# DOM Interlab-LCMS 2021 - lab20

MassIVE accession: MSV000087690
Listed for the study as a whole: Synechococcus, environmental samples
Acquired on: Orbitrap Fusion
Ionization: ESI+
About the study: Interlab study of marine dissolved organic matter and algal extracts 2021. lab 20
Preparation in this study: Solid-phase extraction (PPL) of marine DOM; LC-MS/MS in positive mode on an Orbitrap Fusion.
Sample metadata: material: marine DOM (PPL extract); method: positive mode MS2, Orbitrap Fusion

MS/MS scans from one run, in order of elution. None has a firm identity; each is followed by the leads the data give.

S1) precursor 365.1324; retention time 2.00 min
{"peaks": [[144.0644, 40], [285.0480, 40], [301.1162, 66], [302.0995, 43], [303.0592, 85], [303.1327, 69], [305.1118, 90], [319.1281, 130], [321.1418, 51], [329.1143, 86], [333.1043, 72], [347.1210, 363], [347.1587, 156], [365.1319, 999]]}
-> Ion formula probably C17H21N2O7+. This ion alone may not settle the call. Confidence 0.61.
Annotated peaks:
144.0644 C6H10NO3+
285.0480 C14H9N2O5+ (C3H12O2 lost)
301.1162 C16H17N2O4+ (CH2O2 + H2O lost)
302.0995 C16H16NO5+ (CH5NO2 lost)
303.0592 C14H11N2O6+ (C3H10O lost)
321.1418 C16H21N2O5+ (CO2 lost)
347.1210 C17H19N2O6+ (H2O lost)
365.1319 C17H21N2O7+ (precursor)

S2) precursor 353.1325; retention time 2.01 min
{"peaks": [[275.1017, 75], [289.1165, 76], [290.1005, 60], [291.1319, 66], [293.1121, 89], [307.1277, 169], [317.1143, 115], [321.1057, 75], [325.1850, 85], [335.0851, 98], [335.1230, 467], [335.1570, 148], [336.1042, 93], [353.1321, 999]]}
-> Ion formula probably C16H21N2O7+.

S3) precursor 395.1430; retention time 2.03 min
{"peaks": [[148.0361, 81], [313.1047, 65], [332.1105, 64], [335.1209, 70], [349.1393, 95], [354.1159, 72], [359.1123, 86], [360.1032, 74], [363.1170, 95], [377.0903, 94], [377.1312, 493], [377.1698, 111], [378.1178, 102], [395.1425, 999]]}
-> Ion formula probably C18H23N2O8+. A better scan would help confirm this. Confidence 0.86.
Annotated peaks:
332.1105 C17H18NO6+ (CH5NO2 lost)
335.1209 C16H19N2O6+ (C2H4O2 lost)
354.1159 C16H20NO8+ (C2H3N lost)
363.1170 C17H19N2O7+ (CH4O lost)
377.1312 C18H21N2O7+ (H2O lost)
395.1425 C18H23N2O8+ (precursor)

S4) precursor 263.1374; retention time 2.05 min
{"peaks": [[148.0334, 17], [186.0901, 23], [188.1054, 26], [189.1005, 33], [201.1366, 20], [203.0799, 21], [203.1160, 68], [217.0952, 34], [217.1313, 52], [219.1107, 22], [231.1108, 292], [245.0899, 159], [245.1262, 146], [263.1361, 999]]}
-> Likely formula C14H18N2O3 ([M+H]+, ion C14H19N2O3+). Confidence 0.74.
Annotated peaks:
186.0901 C12H12NO+ (C2H7NO2 lost)
188.1054 C12H14NO+ (C2H5NO2 lost)
189.1005 C11H13N2O+ (C3H6O2 lost)
201.1366 C13H17N2+ (CH2O3 lost)
203.0799 C11H11N2O2+ (C3H8O lost)
203.1160 C12H15N2O+ (C2H4O2 lost)
217.0952 C12H13N2O2+ (C2H6O lost)
217.1313 C13H17N2O+ (CH2O2 lost)
219.1107 C12H15N2O2+ (C2H4O lost)
231.1108 C13H15N2O2+ (CH4O lost)
245.1262 C14H17N2O2+ (H2O lost)
263.1361 C14H19N2O3+ (precursor)

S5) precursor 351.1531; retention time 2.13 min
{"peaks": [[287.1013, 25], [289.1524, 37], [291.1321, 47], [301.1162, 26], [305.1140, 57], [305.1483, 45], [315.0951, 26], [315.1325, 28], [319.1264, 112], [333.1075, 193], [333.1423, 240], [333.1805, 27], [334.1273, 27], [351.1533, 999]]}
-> Ion formula probably C17H23N2O6+. Confidence 0.75.
Annotated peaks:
287.1013 C15H15N2O4+ (C2H8O2 lost)
289.1524 C16H21N2O3+ (CH2O3 lost)
291.1321 C15H19N2O4+ (C2H4O2 lost)
301.1162 C16H17N2O4+ (CH6O2 lost)
319.1264 C16H19N2O5+ (CH4O lost)
333.1423 C17H21N2O5+ (H2O lost)
351.1533 C17H23N2O6+ (precursor)

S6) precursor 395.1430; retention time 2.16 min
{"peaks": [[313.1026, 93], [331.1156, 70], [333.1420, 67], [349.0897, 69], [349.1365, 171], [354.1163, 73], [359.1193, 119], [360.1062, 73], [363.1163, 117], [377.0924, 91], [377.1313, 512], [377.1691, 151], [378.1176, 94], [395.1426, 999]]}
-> Ion formula probably C18H23N2O8+. A better scan would help confirm this. Confidence 0.72.
Annotated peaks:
333.1420 C17H21N2O5+ (CH2O3 lost)
349.0897 C17H17O8+ (CH6N2 lost)
349.1365 C17H21N2O6+ (CH2O2 lost)
354.1163 C16H20NO8+ (C2H3N lost)
360.1062 C18H18NO7+ (H2O + NH3 lost)
363.1163 C17H19N2O7+ (CH4O lost)
377.1313 C18H21N2O7+ (H2O lost)
395.1426 C18H23N2O8+ (precursor)

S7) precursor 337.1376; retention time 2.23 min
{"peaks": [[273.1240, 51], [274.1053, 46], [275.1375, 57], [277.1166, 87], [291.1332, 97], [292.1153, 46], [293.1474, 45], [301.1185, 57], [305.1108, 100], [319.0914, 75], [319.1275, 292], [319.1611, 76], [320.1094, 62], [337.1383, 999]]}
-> Ion formula probably C16H21N2O6+.

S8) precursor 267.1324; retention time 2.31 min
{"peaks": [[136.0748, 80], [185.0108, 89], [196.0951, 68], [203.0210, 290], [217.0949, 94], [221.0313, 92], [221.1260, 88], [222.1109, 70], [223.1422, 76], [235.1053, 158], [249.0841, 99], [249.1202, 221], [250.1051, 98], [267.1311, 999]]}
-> Likely formula C13H18N2O4 ([M+H]+, ion C13H19N2O4+). Confidence 0.84.
Annotated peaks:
136.0748 C8H10NO+ (C5H9NO3 lost)
196.0951 C10H14NO3+ (C3H5NO lost)
217.0949 C12H13N2O2+ (CH6O2 lost)
221.1260 C12H17N2O2+ (CH2O2 lost)
222.1109 C12H16NO3+ (CH3NO lost)
223.1422 C12H19N2O2+ (CO2 lost)
235.1053 C12H15N2O3+ (CH4O lost)
250.1051 C13H16NO4+ (NH3 lost)
267.1311 C13H19N2O4+ (precursor)

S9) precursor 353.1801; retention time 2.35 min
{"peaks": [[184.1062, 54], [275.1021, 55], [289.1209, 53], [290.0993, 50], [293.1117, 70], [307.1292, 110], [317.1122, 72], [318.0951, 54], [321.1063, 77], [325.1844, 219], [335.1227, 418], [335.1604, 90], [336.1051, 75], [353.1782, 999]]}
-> Ion formula probably C16H25N4O5+. A better scan would help confirm this.

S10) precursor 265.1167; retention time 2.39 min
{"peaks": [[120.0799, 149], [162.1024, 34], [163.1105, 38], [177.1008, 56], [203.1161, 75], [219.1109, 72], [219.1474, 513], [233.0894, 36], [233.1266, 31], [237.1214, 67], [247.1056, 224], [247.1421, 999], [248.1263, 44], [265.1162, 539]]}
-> Ion formula probably C13H17N2O4+.

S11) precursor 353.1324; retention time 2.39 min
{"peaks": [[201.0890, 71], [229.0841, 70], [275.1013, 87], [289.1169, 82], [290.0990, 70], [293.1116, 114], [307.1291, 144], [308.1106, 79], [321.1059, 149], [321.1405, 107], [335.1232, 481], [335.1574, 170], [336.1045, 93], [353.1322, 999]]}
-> Ion formula probably C16H21N2O7+.

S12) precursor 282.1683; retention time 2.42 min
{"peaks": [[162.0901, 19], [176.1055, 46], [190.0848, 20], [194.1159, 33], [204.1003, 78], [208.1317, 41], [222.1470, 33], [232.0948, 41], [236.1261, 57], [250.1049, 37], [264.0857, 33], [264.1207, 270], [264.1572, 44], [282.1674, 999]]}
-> Likely formula C15H23NO4 ([M+H]+, ion C15H24NO4+).

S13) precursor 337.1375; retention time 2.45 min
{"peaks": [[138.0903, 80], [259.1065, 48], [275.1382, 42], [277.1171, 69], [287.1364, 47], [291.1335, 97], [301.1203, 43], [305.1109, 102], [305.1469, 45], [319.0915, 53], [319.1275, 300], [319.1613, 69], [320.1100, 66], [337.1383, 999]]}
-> Composition C16H21N2O6+; not identified further.

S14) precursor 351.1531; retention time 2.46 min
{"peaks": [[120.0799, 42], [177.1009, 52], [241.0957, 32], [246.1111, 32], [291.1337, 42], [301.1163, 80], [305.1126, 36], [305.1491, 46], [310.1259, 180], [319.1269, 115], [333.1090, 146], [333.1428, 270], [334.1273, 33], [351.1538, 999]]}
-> Ion formula probably C17H23N2O6+. Confidence 0.78.
Annotated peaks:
120.0799 C8H10N+
177.1009 C10H13N2O+ (C7H10O5 lost)
241.0957 C14H13N2O2+ (C3H10O4 lost)
246.1111 C14H16NO3+ (C3H7NO3 lost)
301.1163 C16H17N2O4+ (CH6O2 lost)
310.1259 C15H20NO6+ (C2H3N lost)
319.1269 C16H19N2O5+ (CH4O lost)
333.1428 C17H21N2O5+ (H2O lost)
351.1538 C17H23N2O6+ (precursor)

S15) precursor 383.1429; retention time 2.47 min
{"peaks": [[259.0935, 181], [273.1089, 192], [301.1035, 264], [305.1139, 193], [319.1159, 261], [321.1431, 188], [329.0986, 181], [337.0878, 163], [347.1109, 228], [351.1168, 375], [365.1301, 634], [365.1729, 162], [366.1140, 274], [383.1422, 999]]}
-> Composition C17H23N2O8+; not identified further. A better scan would help confirm this.
